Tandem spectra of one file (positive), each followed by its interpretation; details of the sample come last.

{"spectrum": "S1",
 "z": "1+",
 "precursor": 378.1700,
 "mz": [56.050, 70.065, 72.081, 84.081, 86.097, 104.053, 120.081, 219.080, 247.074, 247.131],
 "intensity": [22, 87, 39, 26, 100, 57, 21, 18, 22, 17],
 "label": ["C3H6N+", "C4H8N+", "C4H10N+", "C5H10N+", "C5H12N+", "C4H10NS+", "C8H10N+", "C8H15N2O3S+", "C9H15N2O4S+", "C13H17N3O2+•"]}
Assignment: C15H28N3O6S+; most likely C15H27N3O6S as [M+H]+. No structure assigned. tR 2.5 min.
Structure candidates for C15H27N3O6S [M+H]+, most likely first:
Ile-Asp-Met, CCC(C)C(N)C(=O)NC(CC(=O)O)C(=O)NC(CCSC)C(=O)O 0.07
Leu-Asp-Met, CSCCC(NC(=O)C(CC(=O)O)NC(=O)C(N)CC(C)C)C(=O)O 0.04
none of these 0.89

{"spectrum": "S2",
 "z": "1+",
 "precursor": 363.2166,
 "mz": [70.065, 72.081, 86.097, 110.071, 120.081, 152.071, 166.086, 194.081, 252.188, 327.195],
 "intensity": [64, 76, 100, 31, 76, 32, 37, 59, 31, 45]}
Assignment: Precursor loses 2 H2O to 327.195. By mass alone: 152.071 C8H10NO2+, 120.081 C8H10N+, 86.097 C5H12N+, 72.081 C4H10N+, 70.065 C4H8N+. Possible markers: 120.081 (phenylalanine immonium), 86.097 (leucine or isoleucine immonium), 70.065 (proline immonium). tR 2.9 min.

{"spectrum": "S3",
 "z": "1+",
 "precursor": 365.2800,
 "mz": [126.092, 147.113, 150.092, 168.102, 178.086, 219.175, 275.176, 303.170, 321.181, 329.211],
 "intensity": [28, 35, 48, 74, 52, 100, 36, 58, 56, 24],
 "label": ["C7H12NO+", "C6H15N2O2+", "C9H12NO+", "C9H14NO2+", "C10H12NO2+", "C15H23O+", "", "", "", ""]}
Assignment: C21H37N2O3+; most likely C21H36N2O3 as [M+H]+. No structure assigned. A better scan would help confirm this. tR 3.6 min.
Structure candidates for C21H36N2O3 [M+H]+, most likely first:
CC(C)(C)c1cc(CNCCCCC(N)C(=O)O)cc(C(C)(C)C)c1O (in silico) 0.16
none of these 0.84

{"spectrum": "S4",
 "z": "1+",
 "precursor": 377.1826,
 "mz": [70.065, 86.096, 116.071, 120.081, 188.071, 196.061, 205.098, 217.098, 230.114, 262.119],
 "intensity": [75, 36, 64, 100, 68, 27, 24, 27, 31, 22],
 "label": ["C4H8N+", "C5H12N+", "C5H10NO2+", "C8H10N+", "C11H10NO2+", "C9H10NO4+", "C11H13N2O2+", "C12H13N2O2+", "C9H16N3O4+", "C13H16N3O3+"]}
Assignment: [M+H]+ of C18H24N4O5; probably Phe-Asn-Pro, NC(=O)CC(NC(=O)C(N)Cc1ccccc1)C(=O)N1CCCC1C(=O)O or a near isomer. Class: Carboxylic acids and derivatives. tR 1.4 min.
Structure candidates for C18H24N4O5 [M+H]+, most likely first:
Phe-Asn-Pro, NC(=O)CC(NC(=O)C(N)Cc1ccccc1)C(=O)N1CCCC1C(=O)O 0.73
none of these 0.27

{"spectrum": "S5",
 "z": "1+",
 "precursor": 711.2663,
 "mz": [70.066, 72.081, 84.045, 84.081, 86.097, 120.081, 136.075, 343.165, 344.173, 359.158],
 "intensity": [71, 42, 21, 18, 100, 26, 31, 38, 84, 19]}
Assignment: By mass alone: 120.081 C8H10N+, 86.097 C5H12N+, 84.081 C5H10N+, 84.045 C4H6NO+, 72.081 C4H10N+, 70.066 C4H8N+. Possible markers: 120.081 (phenylalanine immonium), 86.097 (leucine or isoleucine immonium), 84.081 (lysine or pipecolate immonium). Ranked ion formulas (unconfirmed): C25H47N2O21+ (94% of fragment height). tR 3.3 min.

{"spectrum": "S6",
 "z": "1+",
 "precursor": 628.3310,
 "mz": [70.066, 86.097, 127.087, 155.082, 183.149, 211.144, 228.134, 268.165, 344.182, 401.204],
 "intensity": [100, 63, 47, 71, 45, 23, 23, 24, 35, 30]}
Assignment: By mass alone: 86.097 C5H12N+, 70.066 C4H8N+. Possible markers: 86.097 (leucine or isoleucine immonium), 70.066 (proline immonium). tR 2.8 min.

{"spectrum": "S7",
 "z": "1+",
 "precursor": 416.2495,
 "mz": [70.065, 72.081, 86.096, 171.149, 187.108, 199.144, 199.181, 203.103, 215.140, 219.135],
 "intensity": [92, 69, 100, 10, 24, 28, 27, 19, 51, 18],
 "label": ["C4H8N+", "C4H10N+", "C5H12N+", "C9H19N2O+", "C8H15N2O3+", "C10H19N2O2+", "C11H23N2O+", "C8H15N2O4+", "C10H19N2O3+", ""]}
Assignment: C18H34N5O6+; most likely C18H33N5O6 as [M+H]+. No structure assigned. tR 1.1 min.

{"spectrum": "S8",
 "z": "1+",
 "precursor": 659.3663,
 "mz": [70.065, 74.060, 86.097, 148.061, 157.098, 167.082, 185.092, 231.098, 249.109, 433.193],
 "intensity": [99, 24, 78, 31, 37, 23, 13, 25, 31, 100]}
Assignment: By mass alone: 86.097 C5H12N+, 74.060 C3H8NO+, 70.065 C4H8N+. Possible markers: 86.097 (leucine or isoleucine immonium), 70.065 (proline immonium). tR 2.2 min.

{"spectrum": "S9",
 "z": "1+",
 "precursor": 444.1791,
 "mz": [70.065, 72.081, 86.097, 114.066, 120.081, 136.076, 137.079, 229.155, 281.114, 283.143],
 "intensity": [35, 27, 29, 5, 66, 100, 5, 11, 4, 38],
 "label": ["C4H8N+", "C4H10N+", "C5H12N+", "C4H8N3O+", "C8H10N+", "C8H10NO+", "", "", "C13H17N2O5+", "C17H19N2O2+"]}
Assignment: [M+H]+ of C22H25N3O7; probably Tyr-Phe-Asp, NC(Cc1ccc(O)cc1)C(=O)NC(Cc1ccccc1)C(=O)NC(CC(=O)O)C(=O)O or a near isomer. tR 2.0 min.
Structure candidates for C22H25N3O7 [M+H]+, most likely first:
Tyr-Phe-Asp, NC(Cc1ccc(O)cc1)C(=O)NC(Cc1ccccc1)C(=O)NC(CC(=O)O)C(=O)O 0.72
none of these 0.28

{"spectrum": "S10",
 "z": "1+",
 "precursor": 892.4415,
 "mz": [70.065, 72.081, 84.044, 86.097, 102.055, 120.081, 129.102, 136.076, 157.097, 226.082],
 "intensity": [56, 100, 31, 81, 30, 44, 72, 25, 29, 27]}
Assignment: By mass alone: 120.081 C8H10N+, 102.055 C4H8NO2+, 86.097 C5H12N+, 84.044 C4H6NO+, 72.081 C4H10N+, 70.065 C4H8N+. Possible markers: 120.081 (phenylalanine immonium), 86.097 (leucine or isoleucine immonium), 84.044 (glutamate or glutamine fragment). tR 3.4 min.

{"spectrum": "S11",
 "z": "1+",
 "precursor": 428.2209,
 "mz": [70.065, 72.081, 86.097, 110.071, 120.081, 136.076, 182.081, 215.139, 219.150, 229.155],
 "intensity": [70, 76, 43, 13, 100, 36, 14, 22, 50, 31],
 "label": ["C4H8N+", "C4H10N+", "C5H12N+", "C5H8N3+", "C8H10N+", "C8H10NO+", "C9H12NO3+", "C10H19N2O3+", "C13H19N2O+", "C11H21N2O3+"]}
Assignment: [M+H]+ of C23H29N3O5; a weak lead is Val-Phe-Tyr, CC(C)C(N)C(=O)NC(Cc1ccccc1)C(=O)NC(Cc1ccc(O)cc1)C(=O)O or something close to it. tR 2.7 min.
Structure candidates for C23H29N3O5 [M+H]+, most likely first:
Val-Phe-Tyr, CC(C)C(N)C(=O)NC(Cc1ccccc1)C(=O)NC(Cc1ccc(O)cc1)C(=O)O 0.62
Phe-Val-Tyr, CC(C)C(NC(=O)C(N)Cc1ccccc1)C(=O)NC(Cc1ccc(O)cc1)C(=O)O 0.09
none of these 0.29

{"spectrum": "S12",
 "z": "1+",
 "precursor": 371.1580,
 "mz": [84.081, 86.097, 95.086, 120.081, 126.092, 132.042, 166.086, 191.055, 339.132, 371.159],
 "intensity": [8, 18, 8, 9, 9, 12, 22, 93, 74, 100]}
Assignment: Precursor loses CH4O to 339.132. By mass alone: 126.092 C7H12NO+, 120.081 C8H10N+, 95.086 C7H11+, 86.097 C5H12N+, 84.081 C5H10N+. Possible markers: 86.097 (leucine or isoleucine immonium). tR 3.4 min.

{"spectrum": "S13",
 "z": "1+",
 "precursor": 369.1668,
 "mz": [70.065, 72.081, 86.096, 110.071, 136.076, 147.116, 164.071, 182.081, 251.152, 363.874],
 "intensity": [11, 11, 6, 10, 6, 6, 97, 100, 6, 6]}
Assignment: By mass alone: 147.116 C11H15+, 136.076 C8H10NO+, 86.096 C5H12N+, 72.081 C4H10N+, 70.065 C4H8N+. tR 1.7 min.

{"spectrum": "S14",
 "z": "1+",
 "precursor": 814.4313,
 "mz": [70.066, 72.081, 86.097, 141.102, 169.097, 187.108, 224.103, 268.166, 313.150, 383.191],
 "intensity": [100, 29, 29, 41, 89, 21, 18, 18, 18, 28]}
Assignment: By mass alone: 169.097 C8H13N2O2+, 141.102 C7H13N2O+, 86.097 C5H12N+, 72.081 C4H10N+, 70.066 C4H8N+. Possible markers: 86.097 (leucine or isoleucine immonium), 70.066 (proline immonium). tR 2.9 min.

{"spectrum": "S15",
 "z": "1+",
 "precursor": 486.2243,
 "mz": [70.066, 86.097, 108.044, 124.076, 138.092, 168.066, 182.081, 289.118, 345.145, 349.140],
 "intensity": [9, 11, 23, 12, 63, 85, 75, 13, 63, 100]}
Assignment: By mass alone: 168.066 C8H10NO3+, 138.092 C8H12NO+, 124.076 C7H10NO+, 86.097 C5H12N+, 70.066 C4H8N+. Ranked ion formulas (unconfirmed): C25H32N3O7+ (98% of fragment height). tR 3.5 min.

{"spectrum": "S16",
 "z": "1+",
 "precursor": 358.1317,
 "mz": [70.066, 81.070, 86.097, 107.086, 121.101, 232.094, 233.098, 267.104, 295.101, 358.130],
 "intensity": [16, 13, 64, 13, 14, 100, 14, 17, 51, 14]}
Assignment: Ranked ion formulas (unconfirmed): C16H24NO6S+ (92% of fragment height). Assuming C16H24NO6S+: fragments: 295.101 C15H19O4S+, 267.104 C14H19O3S+, 121.101 C9H13+, 107.086 C8H11+, 86.097 C5H12N+, 81.070 C6H9+, 70.066 C4H8N+. tR 3.7 min.

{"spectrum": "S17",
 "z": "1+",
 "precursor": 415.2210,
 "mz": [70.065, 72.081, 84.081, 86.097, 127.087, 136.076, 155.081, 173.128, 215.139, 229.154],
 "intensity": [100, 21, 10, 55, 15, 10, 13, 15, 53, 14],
 "label": ["C4H8N+", "C4H10N+", "C5H10N+", "C5H12N+", "C6H11N2O+", "C8H10NO+", "C7H11N2O2+", "C8H17N2O2+", "C10H19N2O3+", "C11H21N2O3+"]}
Assignment: Tentative composition C18H31N4O7+. tR 2.1 min.

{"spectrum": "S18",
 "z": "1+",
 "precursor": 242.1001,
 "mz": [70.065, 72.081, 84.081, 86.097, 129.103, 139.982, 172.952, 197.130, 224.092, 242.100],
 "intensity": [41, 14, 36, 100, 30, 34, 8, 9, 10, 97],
 "label": ["C4H8N+", "C4H10N+", "C5H10N+", "C5H12N+", "", "", "", "", "", "C9H17NNaO5+ (precursor)"]}
Assignment: Tentatively pantothenic acid, CC(C)(CO)C(O)C(=O)NCCC(=O)O (C9H17NO5, [M+Na]+). tR 0.9 min.
Structure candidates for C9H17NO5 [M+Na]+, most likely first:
pantothenic acid, CC(C)(CO)C(O)C(=O)NCCC(=O)O 0.60
none of these 0.40

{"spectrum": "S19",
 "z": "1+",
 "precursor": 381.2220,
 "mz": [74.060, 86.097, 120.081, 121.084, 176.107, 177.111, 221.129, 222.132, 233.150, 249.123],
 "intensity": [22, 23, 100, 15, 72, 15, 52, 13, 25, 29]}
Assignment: By mass alone: 120.081 C8H10N+, 86.097 C5H12N+, 74.060 C3H8NO+. Possible markers: 120.081 (phenylalanine immonium), 86.097 (leucine or isoleucine immonium). tR 3.1 min.

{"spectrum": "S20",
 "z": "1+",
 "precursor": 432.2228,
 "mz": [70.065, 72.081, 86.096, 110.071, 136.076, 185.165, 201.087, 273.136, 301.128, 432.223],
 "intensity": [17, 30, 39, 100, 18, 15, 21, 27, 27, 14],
 "label": ["C4H8N+", "C4H10N+", "C5H12N+", "C5H8N3+", "C8H10NO+", "C10H21N2O+", "C8H13N2O4+", "C14H17N4O2+", "C15H17N4O3+", "C21H30N5O5+ (precursor)"]}
Assignment: [M+H]+ of C21H29N5O5; a weak lead is CCC(C)C(NC(=O)C(Cc1ccc(O)cc1)NC(=O)C(N)Cc1cnc[nH]1)C(=O)O or something close to it. tR 1.2 min.
Structure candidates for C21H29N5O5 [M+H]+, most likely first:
CCC(C)C(NC(=O)C(Cc1ccc(O)cc1)NC(=O)C(N)Cc1cnc[nH]1)C(=O)O 0.06
CC(C)CC(NC(=O)C(Cc1ccc(O)cc1)NC(=O)C(N)Cc1cnc[nH]1)C(=O)O 0.06
none of these 0.88

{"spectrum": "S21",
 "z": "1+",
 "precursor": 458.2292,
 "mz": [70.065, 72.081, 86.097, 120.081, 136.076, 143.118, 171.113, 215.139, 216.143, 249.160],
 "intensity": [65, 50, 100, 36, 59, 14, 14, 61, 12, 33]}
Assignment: By mass alone: 136.076 C8H10NO+, 120.081 C8H10N+, 86.097 C5H12N+, 72.081 C4H10N+, 70.065 C4H8N+. Possible markers: 136.076 (tyrosine immonium), 120.081 (phenylalanine immonium), 86.097 (leucine or isoleucine immonium). Ranked ion formulas (unconfirmed): C24H32N3O6+ (93% of fragment height). tR 2.6 min.

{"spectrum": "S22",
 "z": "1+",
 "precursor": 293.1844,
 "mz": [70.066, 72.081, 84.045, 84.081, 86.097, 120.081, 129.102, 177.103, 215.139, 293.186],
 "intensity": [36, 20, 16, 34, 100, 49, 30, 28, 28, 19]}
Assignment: Precursor loses C6H6 to 215.139. By mass alone: 120.081 C8H10N+, 86.097 C5H12N+, 84.081 C5H10N+, 84.045 C4H6NO+, 72.081 C4H10N+, 70.066 C4H8N+. Possible markers: 120.081 (phenylalanine immonium), 86.097 (leucine or isoleucine immonium), 84.081 (lysine or pipecolate immonium). Ranked ion formulas (unconfirmed): C16H25N2O3+ (84% of fragment height). tR 1.0 min.

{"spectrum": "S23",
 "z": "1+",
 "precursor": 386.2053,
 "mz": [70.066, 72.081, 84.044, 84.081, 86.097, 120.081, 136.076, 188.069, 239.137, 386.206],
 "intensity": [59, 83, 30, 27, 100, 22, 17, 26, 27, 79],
 "label": ["C4H8N+", "C4H10N+", "C4H6NO+", "C5H10N+", "C5H12N+", "C8H10N+", "C8H10NO+", "C9H11NNaO2+", "C10H20N2NaO3+", "C19H29N3NaO4+ (precursor)"]}
Assignment: C19H29N3NaO4+; most likely C19H29N3O4 as [M+Na]+. No structure assigned. tR 2.8 min.
Structure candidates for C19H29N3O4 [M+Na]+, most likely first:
Val-Val-Phe, CC(C)C(N)C(=O)NC(C(=O)NC(Cc1ccccc1)C(=O)O)C(C)C 0.48
none of these 0.52

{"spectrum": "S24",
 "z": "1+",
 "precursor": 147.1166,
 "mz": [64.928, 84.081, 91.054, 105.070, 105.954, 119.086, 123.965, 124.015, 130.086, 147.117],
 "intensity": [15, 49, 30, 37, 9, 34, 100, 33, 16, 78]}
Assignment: Precursor loses C2H4 to 119.086, C3H6 to 105.070, C4H8 to 91.054. By mass alone: 119.086 C9H11+, 105.070 C8H9+, 91.054 C7H7+. Possible markers: 91.054 (benzyl or tropylium). tR 3.5 min.

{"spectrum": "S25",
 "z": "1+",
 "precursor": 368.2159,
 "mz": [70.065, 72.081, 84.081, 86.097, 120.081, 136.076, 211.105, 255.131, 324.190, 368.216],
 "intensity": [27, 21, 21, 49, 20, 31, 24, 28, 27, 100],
 "label": ["C4H8N+", "C4H10N+", "C5H10N+", "C5H12N+", "C8H10N+", "C8H10NO+", "C8H16N2NaO3+", "C10H20N2NaO4+", "C14H27N3NaO4+ (loss of C2H4O)", "C16H31N3NaO5+ (precursor)"]}
Assignment: C16H31N3NaO5+; most likely C16H31N3O5 as [M+Na]+. No structure assigned. tR 2.6 min.

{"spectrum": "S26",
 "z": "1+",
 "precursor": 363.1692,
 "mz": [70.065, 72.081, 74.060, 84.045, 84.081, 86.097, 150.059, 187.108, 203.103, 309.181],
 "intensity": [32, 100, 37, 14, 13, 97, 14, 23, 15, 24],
 "label": ["C4H8N+", "C4H10N+", "C3H8NO+", "C4H6NO+", "C5H10N+", "C5H12N+", "C5H12NO2S+", "C8H15N2O3+", "C8H15N2O4+", ""]}
Assignment: C14H27N4O5S+; most likely C14H26N4O5S as [M+H]+. No structure assigned. A better scan would help confirm this. tR 0.9 min.
Structure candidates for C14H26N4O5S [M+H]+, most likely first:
Asn-Val-Met, CSCCC(NC(=O)C(NC(=O)C(N)CC(N)=O)C(C)C)C(=O)O 0.44
none of these 0.56

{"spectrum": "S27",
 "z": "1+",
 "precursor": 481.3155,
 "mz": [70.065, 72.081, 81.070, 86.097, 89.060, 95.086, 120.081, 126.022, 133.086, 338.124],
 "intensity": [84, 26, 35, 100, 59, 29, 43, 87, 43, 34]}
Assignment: By mass alone: 133.086 C6H13O3+, 120.081 C8H10N+, 95.086 C7H11+, 89.060 C4H9O2+, 86.097 C5H12N+, 81.070 C6H9+, 72.081 C4H10N+, 70.065 C4H8N+. Possible markers: 133.086 (polyethylene glycol unit), 120.081 (phenylalanine immonium), 89.060 (polyethylene glycol unit). tR 3.5 min.

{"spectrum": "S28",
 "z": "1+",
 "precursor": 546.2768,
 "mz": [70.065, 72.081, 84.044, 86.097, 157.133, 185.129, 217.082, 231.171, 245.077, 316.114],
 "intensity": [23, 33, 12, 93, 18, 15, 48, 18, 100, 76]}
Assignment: Tentative composition C24H46NNaO9P+. This ion alone may not settle the call. tR 2.5 min.

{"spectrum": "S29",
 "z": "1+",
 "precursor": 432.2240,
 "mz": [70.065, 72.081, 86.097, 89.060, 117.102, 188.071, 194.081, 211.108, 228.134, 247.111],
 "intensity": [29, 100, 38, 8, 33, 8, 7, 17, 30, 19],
 "label": ["C4H8N+", "C4H10N+", "C5H12N+", "", "C5H13N2O+", "C11H10NO2+", "C10H12NO3+", "C10H15N2O3+", "C10H18N3O3+", "C18H15O+"]}
Assignment: [M+H]+ of C21H29N5O5; probably CC(C)C(N)C(=O)NC(CCC(N)=O)C(=O)NC(Cc1c[nH]c2ccccc12)C(=O)O or a near isomer. tR 2.6 min.
Structure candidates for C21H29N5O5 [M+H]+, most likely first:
CC(C)C(N)C(=O)NC(CCC(N)=O)C(=O)NC(Cc1c[nH]c2ccccc12)C(=O)O 0.72
none of these 0.28

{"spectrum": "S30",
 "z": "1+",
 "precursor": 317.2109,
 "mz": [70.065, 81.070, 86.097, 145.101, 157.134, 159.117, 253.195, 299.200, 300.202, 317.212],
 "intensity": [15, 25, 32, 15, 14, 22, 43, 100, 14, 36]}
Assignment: Precursor loses H2O to 299.200, CH2O2 + H2O to 253.195. By mass alone: 159.117 C12H15+, 157.134 C8H17N2O+, 145.101 C11H13+, 86.097 C5H12N+, 81.070 C6H9+, 70.065 C4H8N+. Possible markers: 86.097 (leucine or isoleucine immonium), 70.065 (proline immonium). tR 3.0 min.
